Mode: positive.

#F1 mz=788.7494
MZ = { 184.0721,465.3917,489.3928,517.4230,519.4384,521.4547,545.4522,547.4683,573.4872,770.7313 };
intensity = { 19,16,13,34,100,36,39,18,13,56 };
ann = ["C9H12O4+•","C29H53O4+","","","C33H59O4+","C33H61O4+","","C35H63O4+","",""]
ID: Tentative composition C51H98NO4+. Estimated probability 0.50. Elutes at 570 s.

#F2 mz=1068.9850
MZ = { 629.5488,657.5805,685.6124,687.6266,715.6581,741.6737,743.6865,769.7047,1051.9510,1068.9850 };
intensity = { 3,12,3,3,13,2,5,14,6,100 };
ann = ["C41H73O4+","C43H77O4+","C45H81O4+","C45H83O4+","C47H87O4+","C49H89O4+","C49H91O4+","C51H93O4+","","C69H130NO6+ (precursor)"]
ID: Ion C69H130NO6+, likely [M+NH4]+ of C69H126O6; structure open. Estimated probability 0.90. Elutes at 712 s.

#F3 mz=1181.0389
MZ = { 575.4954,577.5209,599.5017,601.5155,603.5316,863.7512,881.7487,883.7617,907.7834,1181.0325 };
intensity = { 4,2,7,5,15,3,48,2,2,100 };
ann = ["","","","","","C57H99O5+","C56H99NO6+•","","","C75H138NO8+ (precursor)"]
ID: Tentative composition C75H138NO8+. Estimated probability 0.65. Elutes at 676 s.

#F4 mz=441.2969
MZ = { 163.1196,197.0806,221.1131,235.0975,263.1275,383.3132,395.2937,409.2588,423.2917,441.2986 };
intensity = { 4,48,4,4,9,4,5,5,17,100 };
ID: Precursor loses CH2O2 to 395.2937. No confident formula. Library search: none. Elutes at 600 s.

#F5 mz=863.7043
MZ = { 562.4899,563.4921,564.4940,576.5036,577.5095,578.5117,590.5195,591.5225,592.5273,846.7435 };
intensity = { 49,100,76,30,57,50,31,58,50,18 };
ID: Tentative composition C54H96NaO6+. This ion alone may not settle the call. Elutes at 613 s.

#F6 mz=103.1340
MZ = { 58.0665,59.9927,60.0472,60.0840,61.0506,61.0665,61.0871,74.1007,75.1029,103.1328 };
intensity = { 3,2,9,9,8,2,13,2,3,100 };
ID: Precursor loses C2H4 to 75.1029, C3H6 to 61.0871. No confident formula. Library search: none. Elutes at 676 s.

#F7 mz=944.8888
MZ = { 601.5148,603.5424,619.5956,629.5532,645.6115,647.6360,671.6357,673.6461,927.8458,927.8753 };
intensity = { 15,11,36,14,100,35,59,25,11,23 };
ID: Tentative composition C61H116NO5+. What was isolated is the M+2 isotope of that ion. Elutes at 691 s.

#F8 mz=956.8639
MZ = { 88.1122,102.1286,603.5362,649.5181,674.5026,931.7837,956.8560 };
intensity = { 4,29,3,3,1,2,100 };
ann = ["","","C39H71O4+","","","","C61H114NO6+ (precursor)"]
ID: Tentative composition C61H114NO6+. Estimated probability 0.88. Elutes at 617 s.

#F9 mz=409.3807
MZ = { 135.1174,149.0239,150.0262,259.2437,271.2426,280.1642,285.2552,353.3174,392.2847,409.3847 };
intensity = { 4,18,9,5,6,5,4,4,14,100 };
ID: Precursor loses C4H8 to 353.3174. Small ions: 135.1174 C10H15+. No confident formula. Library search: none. Elutes at 592 s.

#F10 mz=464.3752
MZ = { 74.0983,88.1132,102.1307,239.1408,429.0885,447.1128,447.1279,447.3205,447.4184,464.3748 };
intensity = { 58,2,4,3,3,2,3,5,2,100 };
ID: Tentative composition C28H50NO4+. A better scan would help confirm this. Elutes at 708 s.

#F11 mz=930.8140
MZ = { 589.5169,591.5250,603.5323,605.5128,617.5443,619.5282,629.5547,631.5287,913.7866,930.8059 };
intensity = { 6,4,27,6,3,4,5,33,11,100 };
ann = ["C38H69O4+","C37H69NO4+•","C39H71O4+","C38H69O5+","","C39H71O5+","","C40H71O5+","C58H105O7+ (NH3 lost)","C58H108NO7+ (precursor)"]
ID: Tentative composition C58H108NO7+. Elutes at 586 s.

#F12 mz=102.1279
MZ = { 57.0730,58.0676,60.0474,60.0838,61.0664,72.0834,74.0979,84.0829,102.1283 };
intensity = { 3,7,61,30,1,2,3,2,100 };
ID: Tentative composition C6H16N+. Elutes at 551 s.

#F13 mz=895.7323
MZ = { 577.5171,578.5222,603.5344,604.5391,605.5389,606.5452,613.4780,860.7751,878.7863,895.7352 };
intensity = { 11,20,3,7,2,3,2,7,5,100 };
ann = ["","","","","C35H73O7+","","","","","C55H100NaO7+ (precursor)"]
ID: Tentative composition C55H100NaO7+. Elutes at 576 s.

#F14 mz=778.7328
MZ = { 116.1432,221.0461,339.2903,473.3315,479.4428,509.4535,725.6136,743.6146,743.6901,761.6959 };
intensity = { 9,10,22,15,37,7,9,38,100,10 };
ann = ["","","C21H39O3+","","C31H59O3+","C32H61O4+","","","C49H91O4+ (H2O + NH3 lost)","C49H93O5+ (NH3 lost)"]
ID: Ion C49H96NO5+, likely [M+NH4]+ of C49H92O5; structure open. Estimated probability 0.92. Elutes at 598 s.

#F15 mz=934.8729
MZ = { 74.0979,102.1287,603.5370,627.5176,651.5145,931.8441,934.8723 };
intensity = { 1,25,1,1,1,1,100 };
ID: Tentative composition C59H114NO6+. What was isolated is the M+2 isotope of that ion. Estimated probability 0.72. Elutes at 632 s.

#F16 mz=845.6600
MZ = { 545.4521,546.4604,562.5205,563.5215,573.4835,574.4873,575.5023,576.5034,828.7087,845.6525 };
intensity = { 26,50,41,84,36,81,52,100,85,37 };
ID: Composition C53H90NaO6+; not identified further. This ion alone may not settle the call. Elutes at 588 s.

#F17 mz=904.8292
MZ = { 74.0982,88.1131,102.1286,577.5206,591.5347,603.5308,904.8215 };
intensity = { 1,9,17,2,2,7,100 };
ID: Small ions: 102.1286 C6H16N+, 88.1131 C5H14N+. No confident formula. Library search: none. Elutes at 609 s.

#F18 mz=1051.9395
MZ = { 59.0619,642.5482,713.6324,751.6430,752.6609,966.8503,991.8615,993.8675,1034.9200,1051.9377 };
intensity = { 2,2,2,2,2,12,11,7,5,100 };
ann = ["","C41H72NO4+","C46H83NO4+•","C49H85NO4+•","","C62H112NO6+ (C5H11N lost)","C65H115O6+ (C2H8N2 lost)","C64H115NO6+•","","C67H123N2O6+ (precursor)"]
ID: Tentative composition C67H123N2O6+. This ion alone may not settle the call. Estimated probability 0.68. Elutes at 673 s.

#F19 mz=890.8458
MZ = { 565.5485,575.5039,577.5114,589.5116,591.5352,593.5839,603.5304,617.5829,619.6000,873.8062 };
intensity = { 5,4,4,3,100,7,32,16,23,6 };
ann = ["","","","","C38H71O4+","C39H77O3+","","C41H77O3+","C41H79O3+",""]
ID: Tentative composition C57H112NO5+. Elutes at 675 s.

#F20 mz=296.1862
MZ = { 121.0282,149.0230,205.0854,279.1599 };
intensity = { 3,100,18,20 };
ann = ["","C8H5O3+ (C8H21NO lost)","","C16H23O4+ (NH3 lost)"]
ID: [M+NH4]+ of C16H22O4; probably Dibutyl phthalate, CCCCOC(=O)c1ccccc1C(=O)OCCCC or a near isomer. Estimated probability 0.90. Elutes at 705 s.
Chance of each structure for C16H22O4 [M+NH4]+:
Dibutyl phthalate, CCCCOC(=O)c1ccccc1C(=O)OCCCC 45%
Diisobutyl phthalate, CC(C)COC(=O)c1ccccc1C(=O)OCC(C)C 3%
other 52%

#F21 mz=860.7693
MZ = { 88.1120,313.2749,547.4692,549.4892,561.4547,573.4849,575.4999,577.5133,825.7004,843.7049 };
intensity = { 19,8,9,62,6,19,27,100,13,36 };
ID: Composition C54H102NO6+; not identified further. Elutes at 583 s.

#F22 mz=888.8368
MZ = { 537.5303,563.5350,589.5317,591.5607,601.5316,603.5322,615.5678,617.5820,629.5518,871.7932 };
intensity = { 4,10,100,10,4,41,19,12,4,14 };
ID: Tentative composition C57H110NO5+. A better scan would help confirm this. Elutes at 659 s.

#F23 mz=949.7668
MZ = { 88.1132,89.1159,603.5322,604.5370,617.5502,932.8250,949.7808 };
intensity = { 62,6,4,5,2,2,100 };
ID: Tentative composition C59H106KO6+. This ion alone may not settle the call. Elutes at 645 s.

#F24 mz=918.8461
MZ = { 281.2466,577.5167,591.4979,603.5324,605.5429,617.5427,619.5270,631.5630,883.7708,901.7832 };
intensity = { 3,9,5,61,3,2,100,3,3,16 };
ann = ["","C37H69O4+","C37H67O5+","C39H71O4+","","","C39H71O5+","","",""]
ID: Tentative composition C58H112NO6+. Elutes at 586 s.

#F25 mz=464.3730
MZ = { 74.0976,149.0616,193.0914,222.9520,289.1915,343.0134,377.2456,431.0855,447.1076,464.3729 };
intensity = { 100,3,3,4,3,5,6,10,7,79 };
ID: Tentative composition C28H50NO4+. A better scan would help confirm this. Elutes at 546 s.

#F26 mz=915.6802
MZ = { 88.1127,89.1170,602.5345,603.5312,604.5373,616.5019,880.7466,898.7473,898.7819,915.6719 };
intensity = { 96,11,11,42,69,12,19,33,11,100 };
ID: Composition C57H96KO6+; not identified further. This ion alone may not settle the call. Elutes at 604 s.

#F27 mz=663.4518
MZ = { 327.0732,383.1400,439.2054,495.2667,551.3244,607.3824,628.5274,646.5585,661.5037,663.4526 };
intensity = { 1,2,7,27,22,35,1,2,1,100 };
ann = ["","C22H24O4P+","C26H32O4P+","C30H40O4P+ (C12H24 lost)","C34H48O4P+ (C8H16 lost)","","","","","C42H64O4P+ (precursor)"]
ID: Composition C42H64O4P+; not identified further. Estimated probability 0.99. Elutes at 679 s.

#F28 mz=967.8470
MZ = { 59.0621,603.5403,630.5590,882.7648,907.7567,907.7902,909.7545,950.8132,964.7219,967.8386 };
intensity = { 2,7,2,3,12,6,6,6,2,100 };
ann = ["","","C41H74O4+•","C60H100NO3+ (CH11NO3 lost)","C58H101NO6+•","C58H103N2O5+ (C3H8O lost)","","C61H108NO6+ (NH3 lost)","","C61H111N2O6+ (precursor)"]
ID: Tentative composition C61H111N2O6+. This ion alone may not settle the call. Estimated probability 0.76. Elutes at 634 s.

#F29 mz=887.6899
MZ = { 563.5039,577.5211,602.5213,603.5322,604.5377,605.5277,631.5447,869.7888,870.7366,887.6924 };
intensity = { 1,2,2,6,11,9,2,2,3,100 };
ann = ["","C37H69O4+","","","","","","","","C59H92NaO4+ (precursor)"]
ID: Ion C59H92NaO4+, likely [M+Na]+ of C59H92O4; structure open. This ion alone may not settle the call. Estimated probability 0.73. Elutes at 579 s.

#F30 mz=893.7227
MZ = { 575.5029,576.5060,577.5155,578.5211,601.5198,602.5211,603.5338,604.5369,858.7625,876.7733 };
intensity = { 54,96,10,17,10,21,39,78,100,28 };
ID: Composition C55H98NaO7+; not identified further. Class: Glycerolipids. This ion alone may not settle the call. Estimated probability 0.97. Elutes at 565 s.

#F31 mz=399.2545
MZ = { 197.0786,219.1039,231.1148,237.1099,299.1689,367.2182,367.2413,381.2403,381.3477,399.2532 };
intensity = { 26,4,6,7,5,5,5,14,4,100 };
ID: Tentative composition C25H35O4+. A better scan would help confirm this. Elutes at 600 s.

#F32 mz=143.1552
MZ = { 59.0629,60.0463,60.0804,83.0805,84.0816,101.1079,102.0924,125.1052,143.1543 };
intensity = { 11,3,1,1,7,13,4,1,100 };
ann = ["","","C3H10N+ (C5H9N lost)","","C5H10N+ (C3H9N lost)","C5H13N2+ (C3H6 lost)","","","C8H19N2+ (precursor)"]
ID: Ion C8H19N2+, likely [M+H]+ of C8H18N2; structure open. Estimated probability 0.87. Elutes at 552 s.

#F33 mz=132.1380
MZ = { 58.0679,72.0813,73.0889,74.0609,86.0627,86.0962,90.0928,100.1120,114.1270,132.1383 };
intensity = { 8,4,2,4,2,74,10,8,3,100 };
ann = ["","C4H10N+ (C3H8O lost)","","C3H8NO+ (C4H10 lost)","","C5H12N+ (C2H6O lost)","","C6H14N+ (CH4O lost)","","C7H18NO+ (precursor)"]
ID: Ion C7H18NO+, likely [M+H]+ of C7H17NO; structure open. Estimated probability 0.78. Elutes at 699 s.
Chance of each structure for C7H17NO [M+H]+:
N-methyl-N-propylpropan-1-amine oxide, CCC[N+](C)([O-])CCC (in silico) 13%
other 87%

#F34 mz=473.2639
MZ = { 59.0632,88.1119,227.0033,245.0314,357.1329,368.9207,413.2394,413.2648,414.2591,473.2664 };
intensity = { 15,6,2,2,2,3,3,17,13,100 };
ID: Small ions: 88.1119 C5H14N+. No confident formula. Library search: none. Elutes at 715 s.

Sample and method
Source: Homo sapiens
Material: cultured hepatoma cells
Genotype: PPP1R3B knockdown (shRNA 2640)
Strain: HuH-7 Lok
Medium: delipidated serum DMEM
Treatment: oleic acid 200 uM
Method: positive mode QTOF lipidomics
Time: 24 h
Data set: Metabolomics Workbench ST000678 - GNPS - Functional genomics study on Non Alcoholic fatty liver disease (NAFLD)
Keywords: Metabolomics Workbench, ST000678, MS analysis
